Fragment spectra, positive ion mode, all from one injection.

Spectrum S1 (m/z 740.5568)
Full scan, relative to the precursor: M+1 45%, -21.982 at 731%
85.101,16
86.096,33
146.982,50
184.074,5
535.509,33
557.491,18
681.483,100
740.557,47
Best ion formula, uncertain: C40H80NNaO7P+. Class: Glycerophospholipids. RT = 9.2 min CE 25.
Peak formulas, by exact mass: m/z 85.101 C6H13+ | m/z 86.096 C5H12N+ | m/z 146.982 C2H5NaO4P+ | m/z 535.509 C33H68NaO3+ | m/z 740.557 precursor

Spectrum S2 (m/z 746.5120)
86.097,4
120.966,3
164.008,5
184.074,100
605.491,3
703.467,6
Best ion formula, uncertain: C43H73NO7P+. Another ion of the same compound would help confirm this. The spectrum may be mixed. RT = 9.2 min CE 25.
Peak formulas, by exact mass: m/z 86.097 C5H12N+ | m/z 184.074 C5H15NO4P+

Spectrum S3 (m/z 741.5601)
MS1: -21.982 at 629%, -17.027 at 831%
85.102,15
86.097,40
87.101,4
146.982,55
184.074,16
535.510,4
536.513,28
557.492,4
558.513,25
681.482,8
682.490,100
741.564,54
Best ion formula, uncertain: C40H80NNaO7P+. What was isolated is the M+1 isotope of that ion. RT = 9.2 min CE 25.

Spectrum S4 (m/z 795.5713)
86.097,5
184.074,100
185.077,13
Best ion formula, uncertain: C45H81NO8P+. The spectrum may be mixed. RT = 9.2 min CE 25.

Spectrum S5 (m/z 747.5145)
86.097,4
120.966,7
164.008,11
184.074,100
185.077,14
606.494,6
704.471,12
Best ion formula, uncertain: C41H74NNaO7P+. Class: Glycerophospholipids. What was isolated is the M+1 isotope of that ion. The spectrum may be mixed. RT = 9.2 min CE 25.

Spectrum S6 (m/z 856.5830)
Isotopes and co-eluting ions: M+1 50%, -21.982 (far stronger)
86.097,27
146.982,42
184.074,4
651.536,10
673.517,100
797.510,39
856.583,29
Tentatively the lipid PC 40:6 (C48H84NO8P, [M+Na]+). RT = 9.2 min CE 25.
Peak formulas, by exact mass: m/z 86.097 C5H12N+ | m/z 146.982 C2H5NaO4P+ | m/z 673.517 C36H75NaO7P+ | m/z 856.583 precursor

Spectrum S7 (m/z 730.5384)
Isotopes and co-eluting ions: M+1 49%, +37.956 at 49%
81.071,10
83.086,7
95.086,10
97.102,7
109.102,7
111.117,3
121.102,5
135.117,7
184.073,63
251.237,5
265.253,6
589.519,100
Ion formula C40H77NO8P+; adduct and structure open. RT = 9.3 min CE 25.

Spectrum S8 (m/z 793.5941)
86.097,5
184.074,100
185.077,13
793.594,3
Likely the lipid PC O-38:6 (C46H82NO7P, [M+H]+). What was isolated is the M+1 isotope of that ion. RT = 9.3 min CE 25.

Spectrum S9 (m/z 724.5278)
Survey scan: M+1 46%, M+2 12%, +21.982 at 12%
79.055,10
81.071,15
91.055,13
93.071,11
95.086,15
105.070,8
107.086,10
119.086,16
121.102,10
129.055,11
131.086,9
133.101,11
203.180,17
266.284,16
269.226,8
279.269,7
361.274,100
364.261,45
Ion formula C41H75NO7P+; adduct and structure open. RT = 9.3 min CE 25.

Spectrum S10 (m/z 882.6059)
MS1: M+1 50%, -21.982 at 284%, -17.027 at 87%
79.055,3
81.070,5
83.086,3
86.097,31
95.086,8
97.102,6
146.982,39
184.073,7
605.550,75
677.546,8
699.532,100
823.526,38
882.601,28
Ion formula C45H89NO13P+; adduct and structure open. Another ion of the same compound would help confirm this. RT = 9.3 min CE 25.

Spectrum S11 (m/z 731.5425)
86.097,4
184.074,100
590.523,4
Best ion formula, uncertain: C40H77NO8P+. The spectrum may be mixed. RT = 9.3 min CE 25.

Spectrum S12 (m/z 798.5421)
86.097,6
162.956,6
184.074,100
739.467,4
Ion C42H82KNO8P+, likely [M+K]+ of C42H82NO8P; structure open. Class: Glycerophospholipids. The spectrum may be mixed. RT = 9.4 min CE 25.
Peak formulas, by exact mass: m/z 86.097 C5H12N+ | m/z 162.956 C2H5KO4P+

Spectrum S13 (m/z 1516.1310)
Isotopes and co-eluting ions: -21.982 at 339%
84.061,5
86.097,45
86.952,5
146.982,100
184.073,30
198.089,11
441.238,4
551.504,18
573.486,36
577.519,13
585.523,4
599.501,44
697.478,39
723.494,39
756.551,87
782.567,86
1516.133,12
Best ion formula, uncertain: C84H161N2O16P2+. Another ion of the same compound would help confirm this. Much of the strong signal is not assigned to this ion. RT = 9.4 min CE 25.

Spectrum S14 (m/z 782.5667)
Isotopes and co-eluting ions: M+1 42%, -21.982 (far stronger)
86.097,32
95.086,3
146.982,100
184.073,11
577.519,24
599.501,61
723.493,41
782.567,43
Best ion formula, uncertain: C42H82NNaO8P+. Class: Glycerophospholipids. RT = 9.4 min CE 25.
Peak formulas, by exact mass: m/z 86.097 C5H12N+ | m/z 146.982 C2H5NaO4P+ | m/z 577.519 C35H70NaO4+ | m/z 782.567 precursor

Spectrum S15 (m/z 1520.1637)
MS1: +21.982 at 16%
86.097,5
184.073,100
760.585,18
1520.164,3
Likely the lipid PC 34:1 (C42H82NO8P, [2M+H]+). Another ion of the same compound would help confirm this. RT = 9.4 min CE 25.
Peak formulas, by exact mass: m/z 86.097 C5H12N+ | m/z 184.073 C5H15NO4P+ | m/z 1520.164 precursor

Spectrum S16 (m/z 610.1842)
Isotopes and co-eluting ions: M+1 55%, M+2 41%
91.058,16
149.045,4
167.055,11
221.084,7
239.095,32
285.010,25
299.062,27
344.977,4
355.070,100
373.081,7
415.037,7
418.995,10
Likely siloxane background ion. RT = 9.4 min CE 25.

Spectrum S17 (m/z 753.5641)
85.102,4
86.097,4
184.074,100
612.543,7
Ion formula C43H79NO7P+; adduct and structure open. Class: Glycerophospholipids. What was isolated is the M+1 isotope of that ion. The spectrum may be mixed. RT = 9.4 min CE 25.

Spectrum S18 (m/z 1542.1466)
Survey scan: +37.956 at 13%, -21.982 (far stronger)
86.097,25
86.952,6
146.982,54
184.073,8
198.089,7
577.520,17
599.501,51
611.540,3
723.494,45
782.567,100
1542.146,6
Best ion formula, uncertain: C84H164N2NaO16P2+. Another ion of the same compound would help confirm this. Much of the strong signal is not assigned to this ion. RT = 9.4 min CE 25.

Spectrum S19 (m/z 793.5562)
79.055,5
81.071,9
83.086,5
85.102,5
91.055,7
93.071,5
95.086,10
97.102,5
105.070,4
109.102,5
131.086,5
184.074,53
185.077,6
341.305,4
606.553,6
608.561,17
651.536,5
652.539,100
Ion formula C45H79NO8P+; adduct and structure open. Class: Glycerophospholipids. What was isolated is the M+1 isotope of that ion. RT = 9.5 min CE 25.

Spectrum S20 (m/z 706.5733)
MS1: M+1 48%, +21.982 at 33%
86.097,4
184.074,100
Ion C39H81NO7P+, likely [M+H]+ of C39H80NO7P; structure open. RT = 9.5 min CE 25.
Peak formulas, by exact mass: m/z 184.074 C5H15NO4P+

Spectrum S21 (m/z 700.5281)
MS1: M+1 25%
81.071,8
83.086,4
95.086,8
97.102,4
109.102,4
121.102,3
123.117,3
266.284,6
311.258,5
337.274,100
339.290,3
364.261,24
Ion formula C39H75NO7P+; adduct and structure open. RT = 9.5 min CE 25.

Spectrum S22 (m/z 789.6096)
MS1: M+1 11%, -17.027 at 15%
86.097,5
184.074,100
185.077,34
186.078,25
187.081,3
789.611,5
Best ion formula, uncertain: C43H86N2O8P+. Another ion of the same compound would help confirm this. RT = 9.5 min CE 25.
Peak formulas, by exact mass: m/z 86.097 C5H12N+ | m/z 184.074 C5H15NO4P+ | m/z 789.611 precursor

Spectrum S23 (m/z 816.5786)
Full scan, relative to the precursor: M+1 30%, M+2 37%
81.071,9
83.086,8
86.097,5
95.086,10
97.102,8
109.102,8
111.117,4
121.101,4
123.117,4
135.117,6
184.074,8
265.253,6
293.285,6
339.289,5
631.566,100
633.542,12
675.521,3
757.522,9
Ion formula C44H83NO10P+; adduct and structure open. RT = 9.5 min CE 25.

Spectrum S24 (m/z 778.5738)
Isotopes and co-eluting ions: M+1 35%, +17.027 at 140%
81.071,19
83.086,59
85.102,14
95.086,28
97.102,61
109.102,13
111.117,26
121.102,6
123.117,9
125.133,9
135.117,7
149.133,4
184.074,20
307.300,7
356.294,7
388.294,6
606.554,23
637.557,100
Best ion formula, uncertain: C45H81NO7P+. This spectrum alone may not be enough to confirm it. RT = 9.5 min CE 25.
Peak formulas, by exact mass: m/z 81.071 C6H9+ | m/z 83.086 C6H11+ | m/z 85.102 C6H13+ | m/z 95.086 C7H11+ | m/z 97.102 C7H13+ | m/z 109.102 C8H13+ | m/z 111.117 C8H15+ | m/z 121.102 C9H13+ | m/z 123.117 C9H15+ | m/z 125.133 C9H17+ | m/z 135.117 C10H15+ | m/z 149.133 C11H17+ | m/z 184.074 C5H15NO4P+

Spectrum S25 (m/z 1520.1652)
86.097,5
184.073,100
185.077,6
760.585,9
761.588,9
Likely the lipid PC 34:1 (C42H82NO8P, [2M+H]+). Another ion of the same compound would help confirm this. RT = 9.5 min CE 25.
Peak formulas, by exact mass: m/z 86.097 C5H12N+ | m/z 184.073 C5H15NO4P+

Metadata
Species: Homo sapiens
Instrument: Thermo Q Exactive Orbitrap
Genotype: STBD1 knockdown (shSTBD1)
Extract: methanol-chloroform lipid extraction
Material: renal cancer cells
Strain: RCC4
Method: positive ion mode
Medium: DMEM with 10% fetal bovine serum
Project: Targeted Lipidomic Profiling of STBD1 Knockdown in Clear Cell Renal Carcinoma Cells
